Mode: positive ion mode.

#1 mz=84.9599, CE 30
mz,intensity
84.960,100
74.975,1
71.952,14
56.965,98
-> Likely inorganic or metal-containing ion. A better scan would help confirm this. Estimated probability 0.78. Retention time: 670 s.

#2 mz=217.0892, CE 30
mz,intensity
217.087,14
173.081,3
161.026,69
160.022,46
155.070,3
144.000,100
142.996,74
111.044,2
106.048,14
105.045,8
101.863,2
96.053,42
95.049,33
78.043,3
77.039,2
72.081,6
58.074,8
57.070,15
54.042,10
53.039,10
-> Reads as magnesium adduct ion (MgC4H16N3O4Na+). Estimated probability 0.55. Retention time: 671 s.

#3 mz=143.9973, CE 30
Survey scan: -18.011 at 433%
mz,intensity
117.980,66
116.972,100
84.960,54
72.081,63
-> Likely inorganic or metal-containing ion. Estimated probability 0.80. Retention time: 669 s.

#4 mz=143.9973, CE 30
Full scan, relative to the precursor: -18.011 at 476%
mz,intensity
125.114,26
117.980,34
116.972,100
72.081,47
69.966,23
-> Likely inorganic or metal-containing ion. Estimated probability 0.65. Retention time: 666 s.

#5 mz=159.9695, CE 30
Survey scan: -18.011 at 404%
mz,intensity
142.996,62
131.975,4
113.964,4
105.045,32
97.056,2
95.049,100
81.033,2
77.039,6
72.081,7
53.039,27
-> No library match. No formula scored well. Retention time: 667 s.

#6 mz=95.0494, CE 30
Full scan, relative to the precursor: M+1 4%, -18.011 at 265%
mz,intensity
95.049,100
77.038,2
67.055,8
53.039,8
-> Ion C6H7O+, likely [M+H]+ of C6H6O; structure open. Estimated probability 0.88. Retention time: 669 s.
Fragment ions: 95.049: precursor; 77.038: C6H5+ loss of H2O; 67.055: C5H7+ loss of CO; 53.039: C4H5+ loss of C2H2O
Possible structures for C6H6O [M+H]+ (probability): 0.43 Phenol, Oc1ccccc1; 0.57 other

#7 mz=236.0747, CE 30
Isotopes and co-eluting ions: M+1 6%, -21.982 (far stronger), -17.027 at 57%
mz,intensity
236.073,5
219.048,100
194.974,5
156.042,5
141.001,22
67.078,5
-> Likely Diphenylsulfone, O=S(=O)(c1ccccc1)c1ccccc1 (C12H10O2S, [M+NH4]+). A better scan would help confirm this. Estimated probability 0.89. Retention time: 670 s.
Fragment ions: 236.073: precursor; 219.048: C12H11O2S+ loss of NH3; 141.001: C6H5O2S+ (piece *S(=O)(=O)c1ccccc1)
Possible structures for C12H10O2S [M+NH4]+ (probability): 0.89 Diphenylsulfone, O=S(=O)(c1ccccc1)c1ccccc1; 0.11 other

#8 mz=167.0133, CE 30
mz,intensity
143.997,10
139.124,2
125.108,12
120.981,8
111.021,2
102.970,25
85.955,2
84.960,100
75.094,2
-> Likely inorganic or metal-containing ion. Estimated probability 0.80. Retention time: 667 s.

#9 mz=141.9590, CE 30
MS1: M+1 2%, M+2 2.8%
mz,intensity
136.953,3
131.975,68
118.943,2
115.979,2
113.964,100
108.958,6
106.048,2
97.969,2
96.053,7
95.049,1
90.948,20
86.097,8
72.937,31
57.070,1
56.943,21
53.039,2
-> Likely inorganic or metal-containing ion. Estimated probability 0.80. Retention time: 667 s.

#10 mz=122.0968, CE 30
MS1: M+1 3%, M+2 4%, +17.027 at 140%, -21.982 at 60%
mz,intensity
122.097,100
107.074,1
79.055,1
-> Ion C8H12N+, likely [M+H]+ of C8H11N; structure open. A better scan would help confirm this. Estimated probability 0.79. Retention time: 668 s.
Fragment ions: 122.097: precursor; 107.074: C7H9N+•; 79.055: C6H7+ loss of C2H5N
Possible structures for C8H11N [M+H]+ (probability): 0.29 5-Ethyl-2-methylpyridine, CCc1ccc(C)nc1; 0.11 2,4,6-Trimethylpyridine, Cc1cc(C)nc(C)c1; 0.10 4-ethylaniline, CCc1ccc(N)cc1; 0.50 other

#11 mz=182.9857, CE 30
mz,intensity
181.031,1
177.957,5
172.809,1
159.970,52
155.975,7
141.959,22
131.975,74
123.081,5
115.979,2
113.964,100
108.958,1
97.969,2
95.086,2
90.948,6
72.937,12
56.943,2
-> Likely inorganic or metal-containing ion. Estimated probability 0.80. Retention time: 668 s.

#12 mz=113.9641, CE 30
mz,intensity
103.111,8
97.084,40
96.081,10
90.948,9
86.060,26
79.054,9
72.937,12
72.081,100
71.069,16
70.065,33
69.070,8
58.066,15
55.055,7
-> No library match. No formula scored well. The spectrum may be mixed. Retention time: 668 s.

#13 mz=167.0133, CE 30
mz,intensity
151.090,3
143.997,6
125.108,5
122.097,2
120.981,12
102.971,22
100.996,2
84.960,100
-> Likely inorganic or metal-containing ion. Estimated probability 0.80. Retention time: 670 s.

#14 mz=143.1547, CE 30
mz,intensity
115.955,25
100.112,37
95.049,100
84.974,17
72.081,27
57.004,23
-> Best ion formula, uncertain: C8H19N2+. Some main peaks are unassigned, so the spectrum may be mixed. Retention time: 666 s.

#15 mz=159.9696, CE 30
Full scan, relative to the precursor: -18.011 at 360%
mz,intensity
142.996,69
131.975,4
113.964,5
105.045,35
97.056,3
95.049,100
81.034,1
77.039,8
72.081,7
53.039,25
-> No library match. No formula scored well. Retention time: 671 s.

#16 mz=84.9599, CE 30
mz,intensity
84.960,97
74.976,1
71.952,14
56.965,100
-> Likely inorganic or metal-containing ion. A better scan would help confirm this. Estimated probability 0.78. Retention time: 666 s.

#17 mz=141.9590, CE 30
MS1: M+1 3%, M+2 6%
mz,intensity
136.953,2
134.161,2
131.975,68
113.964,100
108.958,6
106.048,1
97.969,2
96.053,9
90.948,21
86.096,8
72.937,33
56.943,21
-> Likely inorganic or metal-containing ion. Estimated probability 0.80. Retention time: 670 s.

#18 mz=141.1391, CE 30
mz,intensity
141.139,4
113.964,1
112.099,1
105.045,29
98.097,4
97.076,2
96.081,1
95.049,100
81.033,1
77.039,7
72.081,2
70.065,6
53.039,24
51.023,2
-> Ion C8H17N2+, likely [M+H]+ of C8H16N2; structure open. Some main peaks are unassigned, so the spectrum may be mixed. The spectrum may be mixed. Retention time: 667 s.

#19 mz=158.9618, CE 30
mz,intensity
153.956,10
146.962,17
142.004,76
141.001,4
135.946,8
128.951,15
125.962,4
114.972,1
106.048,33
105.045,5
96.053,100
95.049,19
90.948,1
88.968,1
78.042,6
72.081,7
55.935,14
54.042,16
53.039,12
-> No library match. No formula scored well. The spectrum may be mixed. Retention time: 669 s.

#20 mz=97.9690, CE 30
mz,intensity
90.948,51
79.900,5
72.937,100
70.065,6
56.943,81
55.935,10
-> Likely inorganic or metal-containing ion. Estimated probability 0.80. Retention time: 669 s.

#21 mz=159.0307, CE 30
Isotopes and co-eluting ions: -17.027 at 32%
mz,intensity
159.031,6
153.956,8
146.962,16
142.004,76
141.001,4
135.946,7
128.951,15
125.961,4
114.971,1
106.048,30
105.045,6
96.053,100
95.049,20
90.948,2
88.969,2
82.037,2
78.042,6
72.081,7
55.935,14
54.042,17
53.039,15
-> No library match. No formula scored well. Neutral losses: NH3 to 142.004. Small ions: 95.049 C6H7O+, 53.039 C4H5+. Retention time: 670 s.

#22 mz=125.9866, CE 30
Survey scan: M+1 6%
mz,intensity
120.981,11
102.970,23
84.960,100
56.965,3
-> Reads as calcium adduct ion (CaC3H4NO2+). Estimated probability 0.65. Retention time: 668 s.

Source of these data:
Species: Homo sapiens
MS platform: Thermo Q Exactive Plus Orbitrap
Material: jejunum lumen supernatant
Time: time point 20
Method: HILIC, positive mode
Run details: factor: Time point 20
Title: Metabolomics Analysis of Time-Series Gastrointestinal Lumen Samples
